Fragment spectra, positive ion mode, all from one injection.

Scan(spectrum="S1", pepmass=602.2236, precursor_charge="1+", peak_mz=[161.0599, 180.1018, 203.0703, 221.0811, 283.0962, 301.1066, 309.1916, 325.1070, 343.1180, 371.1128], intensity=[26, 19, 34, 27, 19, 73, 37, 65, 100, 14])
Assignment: C30H36NO12+; most likely C30H32O12 as [M+NH4]+. No structure assigned. Confidence 0.84. It comes off at 3.5 min.
Peak formulas, by exact mass: 371.1128 = C20H19O7+; 343.1180 = C19H19O6+; 325.1070 = C19H17O5+; 301.1066 = C17H17O5+; 283.0962 = C17H15O4+; 221.0811 = C12H13O4+; 203.0703 = C12H11O3+; 180.1018 = C10H14NO2+; 161.0599 = C10H9O2+

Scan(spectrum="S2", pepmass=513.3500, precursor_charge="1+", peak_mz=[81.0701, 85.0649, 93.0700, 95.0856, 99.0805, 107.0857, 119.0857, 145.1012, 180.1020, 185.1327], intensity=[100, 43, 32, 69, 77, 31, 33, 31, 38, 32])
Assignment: Small ions: 145.1012 C11H13+, 119.0857 C9H11+, 107.0857 C8H11+, 95.0856 C7H11+, 93.0700 C7H9+, 81.0701 C6H9+. It comes off at 3.6 min.

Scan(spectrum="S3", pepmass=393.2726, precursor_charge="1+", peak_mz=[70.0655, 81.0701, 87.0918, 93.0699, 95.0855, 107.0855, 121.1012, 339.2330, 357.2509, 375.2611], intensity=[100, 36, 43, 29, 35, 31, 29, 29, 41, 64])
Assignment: Formula candidates: C17H37N4O6+ 0.24. Precursor loses H2O to 375.2611, 2 H2O to 357.2509. Small ions: 107.0855 C8H11+, 95.0855 C7H11+, 93.0699 C7H9+, 87.0918 C4H11N2+, 81.0701 C6H9+, 70.0655 C4H8N+. Often a marker: 70.0655 (proline immonium); isomers are possible. It comes off at 3.6 min.

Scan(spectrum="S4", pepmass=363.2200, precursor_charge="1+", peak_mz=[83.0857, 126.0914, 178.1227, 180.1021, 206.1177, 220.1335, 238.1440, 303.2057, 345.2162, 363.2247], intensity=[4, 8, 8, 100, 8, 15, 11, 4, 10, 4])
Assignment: Ion formula probably C18H35O5S+. The call may need more than this one scan. Much of the strong signal is not assigned to this ion. It comes off at 3.5 min.

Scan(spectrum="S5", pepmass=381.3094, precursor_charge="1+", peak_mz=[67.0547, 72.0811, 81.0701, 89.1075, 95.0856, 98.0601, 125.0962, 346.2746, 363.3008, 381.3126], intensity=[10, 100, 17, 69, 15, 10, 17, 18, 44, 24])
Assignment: C22H41N2O3+; most likely C22H40N2O3 as [M+H]+. No structure assigned. Confidence 0.80. It comes off at 3.5 min.
Peak formulas, by exact mass: 381.3126 = C22H41N2O3+ precursor; 363.3008 = C22H39N2O2+ (H2O lost); 346.2746 = C22H36NO2+ (H2O + NH3 lost); 125.0962 = C8H13O+; 98.0601 = C5H8NO+; 95.0856 = C7H11+; 89.1075 = C4H13N2+; 81.0701 = C6H9+; 72.0811 = C4H10N+; 67.0547 = C5H7+
Possible structures for C22H40N2O3 [M+H]+ (probability): CCCCCC(O)C=CC1CCC(=O)C1CCCCC(=O)NCCCCN (in silico), p=0.11; not listed, p=0.89

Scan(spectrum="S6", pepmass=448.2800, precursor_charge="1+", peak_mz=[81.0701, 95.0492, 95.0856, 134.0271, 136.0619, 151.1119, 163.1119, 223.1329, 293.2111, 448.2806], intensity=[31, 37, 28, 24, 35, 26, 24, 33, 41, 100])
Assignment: Small ions: 95.0856 C7H11+, 81.0701 C6H9+. It comes off at 3.4 min.

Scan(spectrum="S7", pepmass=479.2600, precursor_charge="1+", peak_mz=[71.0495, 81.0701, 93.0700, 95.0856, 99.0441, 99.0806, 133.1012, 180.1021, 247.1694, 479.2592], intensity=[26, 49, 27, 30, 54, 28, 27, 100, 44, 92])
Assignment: Formula candidates: C21H39N2O10+ 0.52. Top candidate: [M+H]+ of C21H38N2O10. Assuming C21H39N2O10+: fragment formulas: 247.1694 C16H23O2+, 180.1021 C10H14NO2+, 99.0806 C6H11O+, 99.0441 C5H7O2+, 95.0856 C7H11+, 93.0700 C7H9+, 81.0701 C6H9+, 71.0495 C4H7O+. It comes off at 3.4 min.

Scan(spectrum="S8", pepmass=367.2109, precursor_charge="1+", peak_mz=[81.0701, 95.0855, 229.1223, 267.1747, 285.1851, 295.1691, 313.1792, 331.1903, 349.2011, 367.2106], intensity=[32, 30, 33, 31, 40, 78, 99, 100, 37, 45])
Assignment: Ion formula probably C20H31O6+. This scan alone may not settle the call. Confidence 0.89. It comes off at 3.7 min.
Peak formulas, by exact mass: 367.2106 = C20H31O6+ precursor; 349.2011 = C20H29O5+ (H2O lost); 331.1903 = C20H27O4+ (2 H2O lost); 313.1792 = C20H25O3+ (3 H2O lost); 295.1691 = C20H23O2+ (H8O4 lost); 285.1851 = C19H25O2+ (CH6O4 lost); 267.1747 = C19H23O+ (CH8O5 lost); 95.0855 = C7H11+; 81.0701 = C6H9+

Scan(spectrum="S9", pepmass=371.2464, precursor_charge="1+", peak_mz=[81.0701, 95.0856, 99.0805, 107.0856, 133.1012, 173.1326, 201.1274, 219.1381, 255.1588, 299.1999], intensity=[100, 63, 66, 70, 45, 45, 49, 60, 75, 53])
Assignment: Small ions: 173.1326 C13H17+, 107.0856 C8H11+, 95.0856 C7H11+, 81.0701 C6H9+. It comes off at 3.6 min.

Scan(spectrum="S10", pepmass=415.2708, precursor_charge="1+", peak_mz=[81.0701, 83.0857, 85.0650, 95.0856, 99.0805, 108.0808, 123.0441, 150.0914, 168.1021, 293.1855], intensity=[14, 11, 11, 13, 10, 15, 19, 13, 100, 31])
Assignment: Formula candidates: C23H35N4O3+ 0.08. Small ions: 108.0808 C7H10N+, 95.0856 C7H11+, 83.0857 C6H11+, 81.0701 C6H9+. It comes off at 3.5 min.

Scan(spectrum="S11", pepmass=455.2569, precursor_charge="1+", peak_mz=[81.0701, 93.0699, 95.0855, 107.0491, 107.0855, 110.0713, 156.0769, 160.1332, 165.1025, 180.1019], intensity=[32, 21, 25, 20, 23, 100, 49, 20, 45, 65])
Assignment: Small ions: 107.0855 C8H11+, 95.0855 C7H11+, 93.0699 C7H9+, 81.0701 C6H9+. It comes off at 3.7 min.

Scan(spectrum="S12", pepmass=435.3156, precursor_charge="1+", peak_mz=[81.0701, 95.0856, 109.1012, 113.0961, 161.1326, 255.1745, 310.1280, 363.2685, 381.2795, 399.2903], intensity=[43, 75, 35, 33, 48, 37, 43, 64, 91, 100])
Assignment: Small ions: 161.1326 C12H17+, 109.1012 C8H13+, 95.0856 C7H11+, 81.0701 C6H9+. It comes off at 3.6 min.

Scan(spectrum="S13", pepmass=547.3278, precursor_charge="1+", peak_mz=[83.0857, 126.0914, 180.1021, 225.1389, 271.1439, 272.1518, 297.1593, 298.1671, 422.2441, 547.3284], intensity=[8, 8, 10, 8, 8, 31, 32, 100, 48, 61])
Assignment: C32H43N4O4+; most likely C32H42N4O4 as [M+H]+. No structure assigned. This scan alone may not settle the call. Confidence 0.72. It comes off at 3.5 min.
Peak formulas, by exact mass: 547.3284 = C32H43N4O4+ precursor; 422.2441 = C25H32N3O3+ (C7H11NO lost); 298.1671 = C18H22N2O2+•; 297.1593 = C18H21N2O2+; 272.1518 = C16H20N2O2+•; 271.1439 = C16H19N2O2+; 225.1389 = C15H17N2+; 180.1021 = C10H14NO2+; 126.0914 = C7H12NO+; 83.0857 = C6H11+

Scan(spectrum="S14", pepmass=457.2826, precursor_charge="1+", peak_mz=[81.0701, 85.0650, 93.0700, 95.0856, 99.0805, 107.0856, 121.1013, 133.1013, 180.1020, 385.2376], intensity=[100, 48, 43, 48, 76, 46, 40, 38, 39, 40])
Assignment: Small ions: 107.0856 C8H11+, 95.0856 C7H11+, 93.0700 C7H9+, 81.0701 C6H9+. It comes off at 3.5 min.

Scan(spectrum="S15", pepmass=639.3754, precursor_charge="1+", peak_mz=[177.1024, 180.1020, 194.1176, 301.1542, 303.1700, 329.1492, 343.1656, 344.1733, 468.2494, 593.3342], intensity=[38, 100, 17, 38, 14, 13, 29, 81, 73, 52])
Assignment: Ion formula probably C35H51N4O7+. This scan alone may not settle the call. Confidence 0.75. It comes off at 3.6 min.
Peak formulas, by exact mass: 593.3342 = C33H45N4O6+ (C2H6O lost); 468.2494 = C26H34N3O5+ (C9H17NO2 lost); 344.1733 = C19H24N2O4+•; 343.1656 = C19H23N2O4+; 329.1492 = C18H21N2O4+; 303.1700 = C17H23N2O3+; 301.1542 = C17H21N2O3+; 194.1176 = C11H16NO2+; 180.1020 = C10H14NO2+; 177.1024 = C10H13N2O+

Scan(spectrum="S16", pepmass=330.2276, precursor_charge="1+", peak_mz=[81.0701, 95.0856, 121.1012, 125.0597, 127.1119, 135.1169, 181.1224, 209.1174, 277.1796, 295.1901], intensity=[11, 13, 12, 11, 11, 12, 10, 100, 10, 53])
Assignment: C17H32NO5+; most likely C17H28O5 as [M+NH4]+. No structure assigned. Confidence 0.95. It comes off at 3.4 min.
Peak formulas, by exact mass: 295.1901 = C17H27O4+ (H2O + NH3 lost); 277.1796 = C17H25O3+ (2 H2O + NH3 lost); 181.1224 = C11H17O2+ (C6H15NO3 lost); 135.1169 = C10H15+ (C7H17NO5 lost); 127.1119 = C8H15O+; 125.0597 = C7H9O2+; 95.0856 = C7H11+; 81.0701 = C6H9+

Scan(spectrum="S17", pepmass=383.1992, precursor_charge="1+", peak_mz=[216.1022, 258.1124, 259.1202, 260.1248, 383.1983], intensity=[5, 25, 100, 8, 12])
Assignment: Ion formula probably C22H27N2O4+. Confidence 0.72. It comes off at 3.4 min.
Peak formulas, by exact mass: 383.1983 = C22H27N2O4+ precursor; 259.1202 = C15H17NO3+•; 258.1124 = C15H16NO3+ (C7H11NO lost); 216.1022 = C13H14NO2+ (C9H13NO2 lost)

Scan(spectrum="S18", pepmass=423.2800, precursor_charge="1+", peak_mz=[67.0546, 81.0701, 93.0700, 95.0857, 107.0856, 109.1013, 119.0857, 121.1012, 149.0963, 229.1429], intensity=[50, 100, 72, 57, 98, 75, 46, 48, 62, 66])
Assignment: Small ions: 119.0857 C9H11+, 109.1013 C8H13+, 107.0856 C8H11+, 95.0857 C7H11+, 93.0700 C7H9+, 81.0701 C6H9+, 67.0546 C5H7+. It comes off at 3.5 min.

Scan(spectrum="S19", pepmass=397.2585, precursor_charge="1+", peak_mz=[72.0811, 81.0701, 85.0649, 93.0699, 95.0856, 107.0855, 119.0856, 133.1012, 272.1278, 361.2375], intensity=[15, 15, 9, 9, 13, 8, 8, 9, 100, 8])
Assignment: Ion formula probably C20H38NaO6+. Another ion of the same compound would help confirm this. Much of the strong signal is not assigned to this ion. It comes off at 3.6 min.

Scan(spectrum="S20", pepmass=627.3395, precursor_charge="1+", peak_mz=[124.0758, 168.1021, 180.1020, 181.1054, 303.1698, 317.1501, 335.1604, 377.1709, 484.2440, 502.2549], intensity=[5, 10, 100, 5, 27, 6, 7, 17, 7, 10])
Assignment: C33H47N4O8+; most likely C33H46N4O8 as [M+H]+. No structure assigned. This scan alone may not settle the call. Confidence 0.78. It comes off at 3.4 min.
Peak formulas, by exact mass: 502.2549 = C26H36N3O7+ (C7H11NO lost); 484.2440 = C26H34N3O6+ (C7H13NO2 lost); 377.1709 = C19H25N2O6+; 335.1604 = C17H23N2O5+; 317.1501 = C17H21N2O4+; 303.1698 = C17H23N2O3+; 180.1020 = C10H14NO2+; 168.1021 = C9H14NO2+; 124.0758 = C7H10NO+

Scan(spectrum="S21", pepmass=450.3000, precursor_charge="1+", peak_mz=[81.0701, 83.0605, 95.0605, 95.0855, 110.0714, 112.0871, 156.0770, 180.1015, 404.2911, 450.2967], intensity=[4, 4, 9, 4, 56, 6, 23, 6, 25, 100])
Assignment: C24H40N3O5+; most likely C24H39N3O5 as [M+H]+. No structure assigned. Likely class: Carboxylic acids and derivatives. Confidence 0.76. It comes off at 3.4 min.
Peak formulas, by exact mass: 450.2967 = C24H40N3O5+ precursor; 404.2911 = C23H38N3O3+ (CH2O2 lost); 180.1015 = C10H14NO2+; 156.0770 = C6H10N3O2+; 112.0871 = C5H10N3+; 110.0714 = C5H8N3+; 95.0855 = C7H11+; 95.0605 = C5H7N2+; 83.0605 = C4H7N2+; 81.0701 = C6H9+

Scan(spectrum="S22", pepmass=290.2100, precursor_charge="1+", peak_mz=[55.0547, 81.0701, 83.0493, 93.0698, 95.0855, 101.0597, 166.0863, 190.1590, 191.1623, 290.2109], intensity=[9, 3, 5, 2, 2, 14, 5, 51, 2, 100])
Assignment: Ion formula probably C18H28NO2+. Confidence 0.79. It comes off at 3.7 min.
Peak formulas, by exact mass: 290.2109 = C18H28NO2+ precursor; 190.1590 = C13H20N+ (C5H8O2 lost); 166.0863 = C9H12NO2+ (C9H16 lost); 101.0597 = C5H9O2+ (C13H19N lost); 95.0855 = C7H11+ (C11H17NO2 lost); 83.0493 = C5H7O+; 81.0701 = C6H9+; 55.0547 = C4H7+

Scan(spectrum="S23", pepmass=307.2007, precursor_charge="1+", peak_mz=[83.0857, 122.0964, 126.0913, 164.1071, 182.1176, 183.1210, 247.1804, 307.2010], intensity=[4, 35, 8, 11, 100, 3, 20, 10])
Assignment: Ion formula probably C17H27N2O3+. Confidence 0.51. It comes off at 3.5 min.
Peak formulas, by exact mass: 307.2010 = C17H27N2O3+ precursor; 247.1804 = C15H23N2O+ (C2H4O2 lost); 182.1176 = C10H16NO2+ (C7H11NO lost); 164.1071 = C10H14NO+ (C7H13NO2 lost); 126.0913 = C7H12NO+ (C10H15NO2 lost); 122.0964 = C8H12N+ (C9H15NO3 lost); 83.0857 = C6H11+

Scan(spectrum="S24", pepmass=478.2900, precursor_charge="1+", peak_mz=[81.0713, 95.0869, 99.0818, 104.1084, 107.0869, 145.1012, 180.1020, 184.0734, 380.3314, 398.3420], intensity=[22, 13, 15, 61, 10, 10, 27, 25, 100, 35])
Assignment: Small ions: 145.1012 C11H13+. It comes off at 3.6 min.

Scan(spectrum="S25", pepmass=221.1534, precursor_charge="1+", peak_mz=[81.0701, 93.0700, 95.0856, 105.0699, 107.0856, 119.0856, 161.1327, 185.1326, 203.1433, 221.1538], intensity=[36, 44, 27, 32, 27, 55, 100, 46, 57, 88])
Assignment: Precursor loses H2O to 203.1433, 2 H2O to 185.1326, C2H4O2 to 161.1327. Small ions: 161.1327 C12H17+, 119.0856 C9H11+, 107.0856 C8H11+, 105.0699 C8H9+, 95.0856 C7H11+, 93.0700 C7H9+, 81.0701 C6H9+. It comes off at 3.5 min.

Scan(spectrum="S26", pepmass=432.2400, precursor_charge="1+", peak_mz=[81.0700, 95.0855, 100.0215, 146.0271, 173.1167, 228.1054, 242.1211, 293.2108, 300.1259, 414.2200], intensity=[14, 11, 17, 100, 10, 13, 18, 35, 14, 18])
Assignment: Ion formula probably C21H38NO6S+. This scan alone may not settle the call. Confidence 0.64. It comes off at 3.6 min.
Peak formulas, by exact mass: 300.1259 = C14H22NO4S+ (C7H16O2 lost); 293.2108 = C18H29O3+ (C3H9NO3S lost); 242.1211 = C12H20NO2S+ (C9H18O4 lost); 228.1054 = C11H18NO2S+; 173.1167 = C9H17O3+; 146.0271 = C5H8NO2S+; 100.0215 = C4H6NS+; 95.0855 = C7H11+; 81.0700 = C6H9+

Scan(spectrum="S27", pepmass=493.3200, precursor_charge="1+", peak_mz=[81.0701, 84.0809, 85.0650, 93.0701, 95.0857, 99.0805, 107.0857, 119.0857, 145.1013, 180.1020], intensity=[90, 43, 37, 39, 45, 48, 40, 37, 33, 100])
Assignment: Small ions: 145.1013 C11H13+, 119.0857 C9H11+, 107.0857 C8H11+, 95.0857 C7H11+, 93.0701 C7H9+, 84.0809 C5H10N+, 81.0701 C6H9+. Often a marker: 84.0809 (lysine or pipecolate immonium); isomers are possible. It comes off at 3.5 min.

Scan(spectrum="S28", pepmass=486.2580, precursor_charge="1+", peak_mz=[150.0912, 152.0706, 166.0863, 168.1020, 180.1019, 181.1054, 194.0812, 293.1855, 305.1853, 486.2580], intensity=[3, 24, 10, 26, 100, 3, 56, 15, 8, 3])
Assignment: C26H36N3O6+; most likely C26H35N3O6 as [M+H]+. No structure assigned. Confidence 0.81. It comes off at 3.6 min.
Peak formulas, by exact mass: 486.2580 = C26H36N3O6+ precursor; 305.1853 = C17H25N2O3+ (C9H11NO3 lost); 293.1855 = C16H25N2O3+ (C10H11NO3 lost); 194.0812 = C10H12NO3+; 180.1019 = C10H14NO2+; 168.1020 = C9H14NO2+; 166.0863 = C9H12NO2+; 152.0706 = C8H10NO2+
Possible structures for C26H35N3O6 [M+H]+ (probability): CCC1C(=O)NC(Cc2[nH]c(Cc3[nH]c(C=O)c(C)c3CCC(=O)O)c(CCC(=O)O)c2C)C1C (in silico), p=0.12; not listed, p=0.88

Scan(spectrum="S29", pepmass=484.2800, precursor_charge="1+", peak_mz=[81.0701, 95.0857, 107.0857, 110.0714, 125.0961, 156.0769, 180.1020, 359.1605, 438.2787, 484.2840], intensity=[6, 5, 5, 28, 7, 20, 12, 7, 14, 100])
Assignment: Ion formula probably C27H38N3O5+. Confidence 0.77. It comes off at 3.5 min.
Peak formulas, by exact mass: 484.2840 = C27H38N3O5+ precursor; 359.1605 = C19H23N2O5+ (C8H15N lost); 180.1020 = C10H14NO2+; 156.0769 = C6H10N3O2+; 125.0961 = C8H13O+; 110.0714 = C5H8N3+; 107.0857 = C8H11+; 95.0857 = C7H11+; 81.0701 = C6H9+

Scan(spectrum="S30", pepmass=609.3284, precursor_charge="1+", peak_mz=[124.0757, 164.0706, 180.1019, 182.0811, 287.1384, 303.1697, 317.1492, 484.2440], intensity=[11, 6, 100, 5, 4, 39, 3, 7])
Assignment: C33H45N4O7+; most likely C33H44N4O7 as [M+H]+. No structure assigned. Confidence 0.87. It comes off at 3.6 min.
Peak formulas, by exact mass: 484.2440 = C26H34N3O6+ (C7H11NO lost); 303.1697 = C17H23N2O3+; 287.1384 = C16H19N2O3+; 182.0811 = C9H12NO3+; 180.1019 = C10H14NO2+; 164.0706 = C9H10NO2+; 124.0757 = C7H10NO+
Possible structures for C33H44N4O7 [M+H]+ (probability): CCC1=C(C)C(Cc2[nH]c(Cc3[nH]c(CC4NC(=O)C(C)=C4CCO)c(C)c3CCC(=O)O)c(CCC(=O)O)c2C)NC1=O, p=0.30; CC=C1C(=O)NC(Cc2[nH]c(Cc3[nH]c(=CC4NC(=O)C(C)C4CC)c(=CO)c3CCC(=O)O)c(CCC(=O)O)c2C)C1C, p=0.04; CCC1C(=O)NC(Cc2[nH]c(Cc3[nH]c(C=C4NC(=O)C(C)C4CC)c(C)c3CCC(=O)O)c(CCC(=O)O)c2C)C1=CO, p=0.04; not listed, p=0.62

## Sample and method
Mass spectrometer: Q Exactive
Run type: blank
Method: C18 positive ESI, Q Exactive
Dataset: Amerindians UrbanizationGradient
Keywords: feces, urine, skin, urban
